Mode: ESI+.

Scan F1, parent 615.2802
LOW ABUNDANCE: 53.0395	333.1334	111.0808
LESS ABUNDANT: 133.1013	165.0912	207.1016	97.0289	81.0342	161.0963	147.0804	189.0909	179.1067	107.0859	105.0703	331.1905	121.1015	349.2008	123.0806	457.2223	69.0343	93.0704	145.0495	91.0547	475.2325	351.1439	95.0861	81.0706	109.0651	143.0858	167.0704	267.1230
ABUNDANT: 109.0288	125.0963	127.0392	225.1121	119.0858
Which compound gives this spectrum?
Ion formula probably C33H43O11+. Confidence 0.83. CE 27.5.
Fragment ions: 475.2325 C26H35O8+; 457.2223 C26H33O7+; 351.1439 C18H23O7+; 349.2008 C20H29O5+; 333.1334 C18H21O6+; 331.1905 C20H27O4+; 267.1230 C14H19O5+; 225.1121 C12H17O4+; 207.1016 C12H15O3+; 189.0909 C12H13O2+; 179.1067 C11H15O2+; 167.0704 C9H11O3+; 165.0912 C10H13O2+; 161.0963 C11H13O+; 147.0804 C10H11O+; 145.0495 C6H9O4+; 143.0858 C11H11+; 133.1013 C10H13+; 127.0392 C6H7O3+; 125.0963 C8H13O+; 123.0806 C8H11O+; 121.1015 C9H13+; 119.0858 C9H11+; 111.0808 C7H11O+; 109.0651 C7H9O+; 109.0288 C6H5O2+; 107.0859 C8H11+; 105.0703 C8H9+; 97.0289 C5H5O2+; 95.0861 C7H11+; 93.0704 C7H9+; 91.0547 C7H7+; 81.0706 C6H9+; 81.0342 C5H5O+; 69.0343 C4H5O+; 53.0395 C4H5+

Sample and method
Source given for the study: Solidago canadensis
MS platform: Q Exactive
Data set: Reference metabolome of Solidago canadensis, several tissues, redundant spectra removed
